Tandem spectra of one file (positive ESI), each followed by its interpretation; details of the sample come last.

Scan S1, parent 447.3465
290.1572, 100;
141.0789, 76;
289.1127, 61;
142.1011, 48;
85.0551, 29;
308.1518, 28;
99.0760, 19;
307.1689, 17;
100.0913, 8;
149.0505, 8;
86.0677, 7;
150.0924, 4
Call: Ion formula probably C28H47O4+. A better scan would help confirm this. Much of the strong signal is not assigned to this ion. Observed at 1132 s.

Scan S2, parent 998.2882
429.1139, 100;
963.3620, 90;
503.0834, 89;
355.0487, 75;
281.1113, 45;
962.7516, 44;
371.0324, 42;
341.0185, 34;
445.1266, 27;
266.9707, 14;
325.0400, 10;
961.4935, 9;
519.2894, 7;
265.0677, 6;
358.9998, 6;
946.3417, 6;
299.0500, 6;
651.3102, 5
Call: Reads as siloxane background ion. A better scan would help confirm this. (p = 0.93). Observed at 1134 s.

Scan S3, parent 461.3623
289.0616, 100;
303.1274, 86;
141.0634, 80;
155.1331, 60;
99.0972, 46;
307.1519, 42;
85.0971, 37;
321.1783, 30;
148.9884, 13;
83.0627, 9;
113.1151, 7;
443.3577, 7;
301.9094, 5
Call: The ion is C29H49O4+. A better scan would help confirm this. Much of the strong signal is not assigned to this ion. Observed at 1157 s.

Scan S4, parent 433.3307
149.0235, 100 C8H5O3+;
98.9840, 13;
128.9535, 10
Call: Ion formula probably C27H45O4+. (p = 0.58). Observed at 1158 s.
Candidates for C27H44O4 [M+H]+, with the chance of each: 2-O-decyl 1-O-nonyl benzene-1,2-dicarboxylate, CCCCCCCCCCOC(=O)c1ccccc1C(=O)OCCCCCCCCC 0.16; something else 0.84

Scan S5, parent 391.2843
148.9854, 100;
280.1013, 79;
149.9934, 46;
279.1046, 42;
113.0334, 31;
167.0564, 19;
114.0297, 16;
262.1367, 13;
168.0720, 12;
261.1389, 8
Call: Ion formula probably C24H39O4+. A better scan would help confirm this. Much of the strong signal is not assigned to this ion. Observed at 1162 s.

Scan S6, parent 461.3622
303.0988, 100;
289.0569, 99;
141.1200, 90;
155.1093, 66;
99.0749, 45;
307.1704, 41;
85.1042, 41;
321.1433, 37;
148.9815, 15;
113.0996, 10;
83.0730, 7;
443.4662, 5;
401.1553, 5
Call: The ion is C29H49O4+. A better scan would help confirm this. Much of the strong signal is not assigned to this ion. Observed at 1167 s.

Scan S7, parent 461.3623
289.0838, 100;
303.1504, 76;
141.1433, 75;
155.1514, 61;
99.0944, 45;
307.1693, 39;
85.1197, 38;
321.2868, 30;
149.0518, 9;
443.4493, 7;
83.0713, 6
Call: Ion formula probably C29H49O4+. A better scan would help confirm this. Much of the strong signal is not assigned to this ion. Observed at 1177 s.

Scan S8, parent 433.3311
149.0232, 100 C8H5O3+;
98.9838, 14;
128.9535, 13
Call: Ion formula probably C27H45O4+. (p = 0.58). Observed at 1178 s.
Candidates for C27H44O4 [M+H]+, with the chance of each: 2-O-decyl 1-O-nonyl benzene-1,2-dicarboxylate, CCCCCCCCCCOC(=O)c1ccccc1C(=O)OCCCCCCCCC 0.16; something else 0.84

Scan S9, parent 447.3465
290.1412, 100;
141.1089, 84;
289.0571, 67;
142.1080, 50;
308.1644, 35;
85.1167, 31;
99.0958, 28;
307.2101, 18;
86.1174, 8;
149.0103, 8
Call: Ion formula probably C28H47O4+. A better scan would help confirm this. Much of the strong signal is not assigned to this ion. Observed at 1194 s.

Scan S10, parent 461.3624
149.0234, 100 C8H5O3+;
128.9538, 5
Call: C29H49O4+; most likely C29H48O4 as [M+H]+. No structure assigned. Class: Benzene and substituted derivatives. (p = 0.90). Observed at 1197 s.
Candidates for C29H48O4 [M+H]+, with the chance of each: 1-O-decyl 2-O-undecyl benzene-1,2-dicarboxylate, CCCCCCCCCCCOC(=O)c1ccccc1C(=O)OCCCCCCCCCC 0.16; 2-henicosoxycarbonylbenzoic acid, CCCCCCCCCCCCCCCCCCCCCOC(=O)c1ccccc1C(=O)O 0.10; 2-O-heptan-2-yl 1-O-tetradecyl benzene-1,2-dicarboxylate, CCCCCCCCCCCCCCOC(=O)c1ccccc1C(=O)OC(C)CCCCC 0.03; something else 0.71

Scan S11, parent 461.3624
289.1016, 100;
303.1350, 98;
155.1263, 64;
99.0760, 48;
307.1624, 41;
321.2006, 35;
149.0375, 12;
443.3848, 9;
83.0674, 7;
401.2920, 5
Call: The ion is C29H49O4+. A better scan would help confirm this. Much of the strong signal is not assigned to this ion. Observed at 1197 s.

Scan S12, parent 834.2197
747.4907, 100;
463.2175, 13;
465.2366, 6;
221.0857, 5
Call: Reads as siloxane background ion. A better scan would help confirm this. (p = 0.93). Observed at 1198 s.

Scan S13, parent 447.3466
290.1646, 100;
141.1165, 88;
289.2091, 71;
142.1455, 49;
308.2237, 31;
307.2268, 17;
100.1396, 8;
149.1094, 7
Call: Ion formula probably C28H47O4+. A better scan would help confirm this. Much of the strong signal is not assigned to this ion. Observed at 1204 s.

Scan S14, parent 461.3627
149.0233, 100 C8H5O3+;
128.9531, 4
Call: Tentatively 1-O-decyl 2-O-(9-methyldecyl) benzene-1,2-dicarboxylate, CCCCCCCCCCOC(=O)c1ccccc1C(=O)OCCCCCCCCC(C)C or a related isomer (C29H48O4, [M+H]+). Class: Benzene and substituted derivatives. (p = 0.52). Observed at 1207 s.
Candidates for C29H48O4 [M+H]+, with the chance of each: 1-O-decyl 2-O-undecyl benzene-1,2-dicarboxylate, CCCCCCCCCCCOC(=O)c1ccccc1C(=O)OCCCCCCCCCC 0.25; CCCCCCCCCCCCCCOC(=O)c1ccccc1C(=O)OC(C(C)C)C(C)C 0.04; 2-O-heptan-2-yl 1-O-tetradecyl benzene-1,2-dicarboxylate, CCCCCCCCCCCCCCOC(=O)c1ccccc1C(=O)OC(C)CCCCC 0.03; 1-O-decyl 2-O-(9-methyldecyl) benzene-1,2-dicarboxylate, CCCCCCCCCCOC(=O)c1ccccc1C(=O)OCCCCCCCCC(C)C 0.03; something else 0.65

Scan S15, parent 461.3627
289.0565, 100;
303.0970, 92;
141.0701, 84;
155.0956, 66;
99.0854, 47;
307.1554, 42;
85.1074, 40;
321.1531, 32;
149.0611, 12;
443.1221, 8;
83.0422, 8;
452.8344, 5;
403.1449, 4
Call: The ion is C29H49O4+. A better scan would help confirm this. Much of the strong signal is not assigned to this ion. Observed at 1208 s.

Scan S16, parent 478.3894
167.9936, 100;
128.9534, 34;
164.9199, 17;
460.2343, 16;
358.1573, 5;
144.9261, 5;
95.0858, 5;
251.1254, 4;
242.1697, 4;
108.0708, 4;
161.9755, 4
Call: Ion formula probably C29H52NO4+. Another ion of the same compound would help confirm this. Much of the strong signal is not assigned to this ion. Observed at 1208 s.

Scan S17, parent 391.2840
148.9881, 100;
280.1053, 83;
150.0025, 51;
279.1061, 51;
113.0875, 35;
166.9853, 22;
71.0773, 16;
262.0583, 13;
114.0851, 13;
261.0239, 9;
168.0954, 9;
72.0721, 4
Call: Ion formula probably C24H39O4+. A better scan would help confirm this. Much of the strong signal is not assigned to this ion. Observed at 1212 s.

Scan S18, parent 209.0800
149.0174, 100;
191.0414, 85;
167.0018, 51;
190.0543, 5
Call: Ion formula probably C11H13O4+. A better scan would help confirm this. Much of the strong signal is not assigned to this ion. Observed at 1219 s.

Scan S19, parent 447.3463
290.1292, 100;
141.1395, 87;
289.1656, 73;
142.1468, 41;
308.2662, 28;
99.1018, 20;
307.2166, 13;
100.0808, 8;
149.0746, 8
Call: Ion formula probably C28H47O4+. A better scan would help confirm this. Much of the strong signal is not assigned to this ion. Observed at 1229 s.

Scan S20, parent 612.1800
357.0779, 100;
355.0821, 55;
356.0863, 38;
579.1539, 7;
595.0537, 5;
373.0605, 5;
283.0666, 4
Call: Reads as siloxane background ion. A better scan would help confirm this. (p = 0.91). Observed at 1234 s.

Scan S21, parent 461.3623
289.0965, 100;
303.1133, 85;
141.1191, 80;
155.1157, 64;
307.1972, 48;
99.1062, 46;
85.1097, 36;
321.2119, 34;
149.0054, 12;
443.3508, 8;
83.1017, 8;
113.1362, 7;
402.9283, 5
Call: Ion formula probably C29H49O4+. Another ion of the same compound would help confirm this. Much of the strong signal is not assigned to this ion. Observed at 1237 s.

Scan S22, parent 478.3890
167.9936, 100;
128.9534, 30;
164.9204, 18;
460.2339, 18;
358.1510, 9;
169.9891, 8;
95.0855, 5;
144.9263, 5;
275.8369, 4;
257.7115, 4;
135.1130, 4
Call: Ion formula probably C29H52NO4+. A better scan would help confirm this. Much of the strong signal is not assigned to this ion. Observed at 1237 s.

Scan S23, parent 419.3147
149.0233, 100 C8H5O3+;
128.9536, 12;
265.2518, 5 C18H33O+
Call: C26H43O4+; most likely C26H42O4 as [M+H]+. No structure assigned. Class: Benzene and substituted derivatives. (p = 0.88). Observed at 1239 s.
Candidates for C26H42O4 [M+H]+, with the chance of each: Diisononyl phthalate, CC(C)CCCCCCOC(=O)c1ccccc1C(=O)OCCCCCCC(C)C 0.30; Dinonyl phthalate, CCCCCCCCCOC(=O)c1ccccc1C(=O)OCCCCCCCCC 0.04; 2-octadecoxycarbonylbenzoic acid, CCCCCCCCCCCCCCCCCCOC(=O)c1ccccc1C(=O)O 0.03; something else 0.63

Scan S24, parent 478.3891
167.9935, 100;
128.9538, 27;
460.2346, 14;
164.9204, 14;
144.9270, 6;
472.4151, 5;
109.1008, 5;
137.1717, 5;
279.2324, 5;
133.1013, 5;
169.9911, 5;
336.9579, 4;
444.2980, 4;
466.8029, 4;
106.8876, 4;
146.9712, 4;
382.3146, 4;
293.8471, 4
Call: Ion formula probably C29H52NO4+. A better scan would help confirm this. Much of the strong signal is not assigned to this ion. Observed at 1249 s.

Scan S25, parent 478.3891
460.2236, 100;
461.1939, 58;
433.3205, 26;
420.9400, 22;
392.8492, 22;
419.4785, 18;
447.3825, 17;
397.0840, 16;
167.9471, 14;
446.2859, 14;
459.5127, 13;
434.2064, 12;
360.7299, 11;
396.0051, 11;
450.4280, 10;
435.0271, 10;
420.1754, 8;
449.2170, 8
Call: Ion formula probably C29H52NO4+. A better scan would help confirm this. Much of the strong signal is not assigned to this ion. Observed at 1250 s.

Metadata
MS platform: LTQ Velos ETD
Sample: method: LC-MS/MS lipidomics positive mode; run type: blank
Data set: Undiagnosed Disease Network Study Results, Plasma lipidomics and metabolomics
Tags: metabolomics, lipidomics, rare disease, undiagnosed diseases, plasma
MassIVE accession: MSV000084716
